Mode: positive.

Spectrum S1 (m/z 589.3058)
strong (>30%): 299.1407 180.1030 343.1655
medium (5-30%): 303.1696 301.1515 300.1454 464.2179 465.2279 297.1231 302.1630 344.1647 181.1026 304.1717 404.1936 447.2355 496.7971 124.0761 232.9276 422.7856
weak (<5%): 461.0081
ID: Tentatively C=CC1=C(C)C(Cc2[nH]c(Cc3[nH]c(C=C4NC(=O)C(C)=C4CC)c(C)c3CCC(=O)O)c(CCC(=O)O)c2C)NC1=O or a related isomer (C33H40N4O6, [M+H]+). Likely class: Tetrapyrroles and derivatives. Eluted at 5.3 min.
Peak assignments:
- 124.0761 C7H10NO+
- 180.1030 C10H14NO2+
- 181.1026 C14H13+
- 299.1407 C17H19N2O3+
- 301.1515 C12H21N4O5+
- 302.1630 C14H24NO6+
- 303.1696 C12H23N4O5+
- 465.2279 C28H33O6+

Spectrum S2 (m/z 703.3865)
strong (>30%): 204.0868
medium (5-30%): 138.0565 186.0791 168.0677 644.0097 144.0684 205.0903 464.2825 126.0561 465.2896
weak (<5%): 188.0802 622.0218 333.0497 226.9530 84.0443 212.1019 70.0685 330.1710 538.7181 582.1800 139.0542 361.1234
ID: Tentatively CC(=O)NC1C(OC2CCC3(C)C(C2)CC(O)C2C3CCC3(C)C(C(C)CCC(=O)NCCS(=O)(=O)O)CCC23)OC(CO)C(O)C1O or a related isomer (C34H58N2O11S, [M+H]+). Likely class: Steroids and steroid derivatives. Eluted at 4.3 min.
Peak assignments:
- 126.0561 C6H8NO2+
- 138.0565 C7H8NO2+
- 168.0677 C8H10NO3+
- 186.0791 C11H10N2O+•
Ranked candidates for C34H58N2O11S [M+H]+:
- CC(=O)NC1C(OC2CCC3(C)C(C2)CC(O)C2C3CCC3(C)C(C(C)CCC(=O)NCCS(=O)(=O)O)CCC23)OC(CO)C(O)C1O (0.36)
- CC(=O)NC1C(OC2CCC3(C)C(CCC4C3CC(O)C3(C)C(C(C)CCC(=O)NCCS(=O)(=O)O)CCC43)C2)OC(CO)C(O)C1O (0.10)
- CC(=O)NC1C(OC2CC3CC(O)CCC3(C)C3CCC4(C)C(C(C)CCC(=O)NCCS(=O)(=O)O)CCC4C23)OC(CO)C(O)C1O (in silico) (0.05)
- other (0.49)

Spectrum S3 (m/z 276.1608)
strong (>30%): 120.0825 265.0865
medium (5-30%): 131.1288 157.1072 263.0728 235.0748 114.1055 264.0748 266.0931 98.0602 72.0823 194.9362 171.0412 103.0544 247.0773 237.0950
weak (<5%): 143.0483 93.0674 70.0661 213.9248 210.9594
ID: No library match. No confident formula. Fragments with one fitting formula: 120.0825 C8H10N+, 103.0544 C8H7+, 72.0823 C4H10N+. Eluted at 3.4 min.

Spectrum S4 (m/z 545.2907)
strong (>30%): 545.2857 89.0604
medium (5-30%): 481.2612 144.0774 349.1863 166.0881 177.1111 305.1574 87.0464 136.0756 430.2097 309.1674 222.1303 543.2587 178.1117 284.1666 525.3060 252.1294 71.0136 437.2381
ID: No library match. No confident formula. Fragments with one fitting formula: 89.0604 C4H9O2+, 71.0136 C3H3O2+. Eluted at 4.2 min.

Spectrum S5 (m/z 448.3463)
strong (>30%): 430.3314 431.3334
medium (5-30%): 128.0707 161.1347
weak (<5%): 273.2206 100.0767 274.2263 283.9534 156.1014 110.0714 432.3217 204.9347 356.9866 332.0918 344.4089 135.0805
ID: The ion is C27H46NO4+. A better scan would help confirm this. Eluted at 4.5 min.

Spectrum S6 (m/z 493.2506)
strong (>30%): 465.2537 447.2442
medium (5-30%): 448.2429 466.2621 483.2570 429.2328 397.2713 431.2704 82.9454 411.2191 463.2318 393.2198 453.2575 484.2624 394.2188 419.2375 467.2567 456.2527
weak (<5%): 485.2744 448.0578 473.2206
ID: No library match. No confident formula. Losses from the precursor: CO to 465.2537, CH2O2 to 447.2442, CH2O2 + H2O to 429.2328. Eluted at 5.5 min.

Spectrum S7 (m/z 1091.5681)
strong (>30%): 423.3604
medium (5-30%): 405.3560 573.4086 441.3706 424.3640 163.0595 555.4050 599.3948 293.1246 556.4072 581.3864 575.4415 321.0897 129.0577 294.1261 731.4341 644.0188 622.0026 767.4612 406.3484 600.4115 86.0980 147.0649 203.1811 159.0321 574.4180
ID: The ion is C53H87O23+. Eluted at 4.7 min.

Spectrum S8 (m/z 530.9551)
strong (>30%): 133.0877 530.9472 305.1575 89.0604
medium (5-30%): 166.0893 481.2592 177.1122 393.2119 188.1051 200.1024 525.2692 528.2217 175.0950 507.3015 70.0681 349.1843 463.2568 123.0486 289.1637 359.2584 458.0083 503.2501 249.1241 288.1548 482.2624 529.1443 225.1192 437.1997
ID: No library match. No confident formula. Fragments with one fitting formula: 133.0877 C6H13O3+, 89.0604 C4H9O2+. Eluted at 4.2 min.

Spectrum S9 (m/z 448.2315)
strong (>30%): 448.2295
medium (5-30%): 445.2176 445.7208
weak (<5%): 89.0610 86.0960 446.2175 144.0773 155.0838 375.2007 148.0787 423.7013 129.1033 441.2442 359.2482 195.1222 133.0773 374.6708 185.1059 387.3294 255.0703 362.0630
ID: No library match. No confident formula. Fragments with one fitting formula: 144.0773 C5H10N3O2+, 89.0610 C4H9O2+, 86.0960 C5H12N+. Eluted at 3.9 min.

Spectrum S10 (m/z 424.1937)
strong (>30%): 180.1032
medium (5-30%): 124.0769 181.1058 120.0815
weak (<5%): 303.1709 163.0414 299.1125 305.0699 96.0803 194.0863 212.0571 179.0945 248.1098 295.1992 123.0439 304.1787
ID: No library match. Formula candidates: C20H30N3O5S+ (score 0.13, explains 91%). Fragments with one fitting formula: 120.0815 C8H10N+. Eluted at 3.9 min.

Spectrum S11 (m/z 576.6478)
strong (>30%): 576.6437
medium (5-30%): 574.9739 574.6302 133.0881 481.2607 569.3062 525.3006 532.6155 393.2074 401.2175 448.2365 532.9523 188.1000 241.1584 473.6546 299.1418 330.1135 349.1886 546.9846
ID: Ion formula probably C40H82N+. Eluted at 4.2 min.

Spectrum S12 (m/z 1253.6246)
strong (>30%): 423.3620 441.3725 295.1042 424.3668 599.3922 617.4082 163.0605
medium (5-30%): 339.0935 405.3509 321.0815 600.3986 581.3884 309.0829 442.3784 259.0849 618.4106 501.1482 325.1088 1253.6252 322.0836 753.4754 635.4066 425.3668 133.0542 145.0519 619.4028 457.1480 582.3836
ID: C59H97O28+; most likely C59H96O28 as [M+H]+. No structure assigned. Eluted at 4.3 min.

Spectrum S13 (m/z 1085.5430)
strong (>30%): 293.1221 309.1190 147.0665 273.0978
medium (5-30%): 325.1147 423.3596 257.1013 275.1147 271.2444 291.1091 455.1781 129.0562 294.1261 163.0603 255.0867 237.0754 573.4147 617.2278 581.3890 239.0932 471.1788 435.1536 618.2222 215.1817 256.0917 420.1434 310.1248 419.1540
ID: [M+H]+ of C50H84O25; probably Capsianoside ii, C=CC(C)(CCC=C(C)CCC=C(C)CCC=C(C)COC1OC(C)C(O)C(OC2OC(COC3OC(C)C(O)C(O)C3O)C(O)C(O)C2O)C1O)OC1OC(CO)C(O)C(O)C1OC1OC(CO)C(O)C(O)C1O or a near isomer. Likely class: Prenol lipids. Eluted at 4.7 min.
Peak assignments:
- 129.0562 C6H9O3+
- 147.0665 C6H11O4+
- 163.0603 C6H11O5+
- 215.1817 C16H23+
- 239.0932 C12H15O5+
- 255.0867 C12H15O6+
- 271.2444 C20H31+
- 273.0978 C12H17O7+
- 275.1147 C12H19O7+
- 291.1091 C12H19O8+
- 309.1190 C12H21O9+
- 325.1147 C12H21O10+
- 419.1540 C25H23O6+
- 435.1536 C18H27O12+
- 455.1781 C18H31O13+
- 471.1788 C36H23O+
Ranked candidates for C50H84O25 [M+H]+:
- Capsianoside ii, C=CC(C)(CCC=C(C)CCC=C(C)CCC=C(C)COC1OC(C)C(O)C(OC2OC(COC3OC(C)C(O)C(O)C3O)C(O)C(O)C2O)C1O)OC1OC(CO)C(O)C(O)C1OC1OC(CO)C(O)C(O)C1O (0.71)
- C=CC(C)(CCC=C(C)CCC=C(C)CCC=C(C)COC1OC(COC2OC(C)C(O)C(O)C2O)C(OC2OC(C)C(O)C(O)C2O)C(O)C1O)OC1OC(CO)C(O)C(O)C1OC1OC(CO)C(O)C(O)C1O (0.07)
- other (0.22)

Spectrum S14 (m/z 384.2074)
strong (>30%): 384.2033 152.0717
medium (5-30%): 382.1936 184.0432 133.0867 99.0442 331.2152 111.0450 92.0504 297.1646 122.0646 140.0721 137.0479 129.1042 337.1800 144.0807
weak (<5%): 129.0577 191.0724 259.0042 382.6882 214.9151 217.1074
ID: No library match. No confident formula. Fragments with one fitting formula: 140.0721 C7H10NO2+, 129.1042 C6H13N2O+, 92.0504 C6H6N+. Eluted at 3.8 min.

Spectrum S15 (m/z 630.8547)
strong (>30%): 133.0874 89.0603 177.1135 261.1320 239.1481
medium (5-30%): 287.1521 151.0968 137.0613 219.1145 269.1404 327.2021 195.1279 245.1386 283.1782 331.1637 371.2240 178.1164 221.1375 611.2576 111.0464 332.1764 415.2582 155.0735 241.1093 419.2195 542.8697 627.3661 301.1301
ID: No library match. No confident formula. Fragments with one fitting formula: 133.0874 C6H13O3+, 89.0603 C4H9O2+. Eluted at 4.0 min.

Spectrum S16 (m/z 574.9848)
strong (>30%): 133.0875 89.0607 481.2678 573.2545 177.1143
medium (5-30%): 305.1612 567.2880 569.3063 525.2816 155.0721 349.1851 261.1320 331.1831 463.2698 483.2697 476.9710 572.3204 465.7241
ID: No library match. No confident formula. Fragments with one fitting formula: 155.0721 C8H11O3+, 133.0875 C6H13O3+, 89.0607 C4H9O2+. Eluted at 4.3 min.

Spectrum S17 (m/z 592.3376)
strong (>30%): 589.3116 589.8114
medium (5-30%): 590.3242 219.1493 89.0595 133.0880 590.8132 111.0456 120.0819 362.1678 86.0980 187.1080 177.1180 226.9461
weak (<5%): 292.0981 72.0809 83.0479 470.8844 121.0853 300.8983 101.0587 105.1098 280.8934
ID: Ion formula probably C28H50NO12+. The call may need more than this one scan. Eluted at 4.0 min.

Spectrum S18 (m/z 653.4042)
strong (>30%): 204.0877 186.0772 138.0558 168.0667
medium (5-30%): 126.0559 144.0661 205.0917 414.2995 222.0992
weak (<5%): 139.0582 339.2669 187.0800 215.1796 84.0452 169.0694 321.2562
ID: Tentatively CC(=O)NC1C(OC2CCC3(C)C(C2)CC(O)C2C3CCC3(C)C(C(C)CCC(=O)NCC(=O)O)CCC23)OC(CO)C(O)C1O or a related isomer (C34H56N2O10, [M+H]+). Likely class: Steroids and steroid derivatives. Eluted at 4.6 min.
Peak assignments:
- 126.0559 C6H8NO2+
- 138.0558 C7H8NO2+
- 144.0661 C6H10NO3+
- 168.0667 C8H10NO3+
- 186.0772 C8H12NO4+
- 204.0877 C8H14NO5+
- 222.0992 C8H16NO6+
Ranked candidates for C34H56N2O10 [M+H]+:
- CC(=O)NC1C(OC2CC3CC(O)CCC3(C)C3CCC4(C)C(C(C)CCC(=O)NCC(=O)O)CCC4C23)OC(CO)C(O)C1O (0.30)
- CC(=O)NC1C(OC2CCC3(C)C(C2)CC(O)C2C3CCC3(C)C(C(C)CCC(=O)NCC(=O)O)CCC23)OC(CO)C(O)C1O (0.20)
- other (0.50)

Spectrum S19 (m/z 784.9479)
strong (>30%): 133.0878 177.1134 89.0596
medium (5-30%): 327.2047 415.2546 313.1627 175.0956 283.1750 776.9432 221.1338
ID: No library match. No confident formula. Fragments with one fitting formula: 133.0878 C6H13O3+, 89.0596 C4H9O2+. Eluted at 4.2 min.

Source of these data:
Source: Homo sapiens
Mass spectrometer: maXis
Preparation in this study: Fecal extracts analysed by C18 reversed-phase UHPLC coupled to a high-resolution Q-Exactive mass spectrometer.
Material: feces
Clinical group: Crohn's disease
Title: IBD Severity Part 2 Human Samples
Repository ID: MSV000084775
